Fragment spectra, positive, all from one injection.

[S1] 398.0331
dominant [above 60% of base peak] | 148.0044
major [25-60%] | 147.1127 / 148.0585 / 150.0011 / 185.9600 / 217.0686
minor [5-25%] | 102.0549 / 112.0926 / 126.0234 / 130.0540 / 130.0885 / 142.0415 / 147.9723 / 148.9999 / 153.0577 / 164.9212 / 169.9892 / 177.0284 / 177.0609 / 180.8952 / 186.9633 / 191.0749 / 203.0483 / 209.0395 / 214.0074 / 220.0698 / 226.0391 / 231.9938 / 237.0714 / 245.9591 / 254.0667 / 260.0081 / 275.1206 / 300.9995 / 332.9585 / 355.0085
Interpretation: Fragments with one fitting formula: 102.0549 C4H8NO2+. Observed at 0.3 min.

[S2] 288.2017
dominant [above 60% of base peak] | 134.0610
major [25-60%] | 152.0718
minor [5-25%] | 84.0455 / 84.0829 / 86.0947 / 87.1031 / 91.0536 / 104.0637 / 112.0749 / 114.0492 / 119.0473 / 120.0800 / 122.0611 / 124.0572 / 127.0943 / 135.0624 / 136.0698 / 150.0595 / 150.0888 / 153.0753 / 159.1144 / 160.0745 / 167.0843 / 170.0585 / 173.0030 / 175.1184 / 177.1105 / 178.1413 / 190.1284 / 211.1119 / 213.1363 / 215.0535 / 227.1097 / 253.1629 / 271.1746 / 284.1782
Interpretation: Neutral losses: NH3 to 271.1746. Fragments with one fitting formula: 84.0455 C4H6NO+. Observed at 1.7 min.

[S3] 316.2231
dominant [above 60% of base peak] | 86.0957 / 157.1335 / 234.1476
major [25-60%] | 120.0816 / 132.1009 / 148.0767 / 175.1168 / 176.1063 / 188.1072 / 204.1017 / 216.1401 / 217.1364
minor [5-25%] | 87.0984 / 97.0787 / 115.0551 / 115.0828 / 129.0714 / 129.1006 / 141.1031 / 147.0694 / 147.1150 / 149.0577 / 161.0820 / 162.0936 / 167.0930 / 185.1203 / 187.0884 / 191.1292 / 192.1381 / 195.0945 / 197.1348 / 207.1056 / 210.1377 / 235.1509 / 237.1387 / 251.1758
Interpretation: Fragments with one fitting formula: 141.1031 C7H13N2O+, 120.0816 C8H10N+, 115.0551 C9H7+, 86.0957 C5H12N+. Commonly read as 120.0816 (phenylalanine immonium), 86.0957 (leucine or isoleucine immonium), though other structures fit. Ranked ion formulas (unconfirmed): C15H30N3O4+, score 0.12. Observed at 1.9 min.

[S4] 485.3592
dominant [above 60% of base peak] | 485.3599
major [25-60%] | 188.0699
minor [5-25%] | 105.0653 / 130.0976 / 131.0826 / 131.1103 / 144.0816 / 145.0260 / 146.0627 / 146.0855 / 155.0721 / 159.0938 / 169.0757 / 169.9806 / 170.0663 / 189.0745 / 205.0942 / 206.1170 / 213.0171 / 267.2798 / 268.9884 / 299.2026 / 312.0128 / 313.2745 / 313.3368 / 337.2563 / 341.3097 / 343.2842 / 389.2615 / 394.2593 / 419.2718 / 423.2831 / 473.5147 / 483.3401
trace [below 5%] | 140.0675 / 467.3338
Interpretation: Fragments with one fitting formula: 144.0816 C10H10N+, 105.0653 C3H9N2O2+. Observed at 4.4 min.

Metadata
Species: Mus musculus
Acquired on: impact
Sample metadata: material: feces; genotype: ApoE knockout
Title: ApoE-Knockout Mice Hypoxia Antibiotics
Tags: Fecal, Mouse, Hypoxia
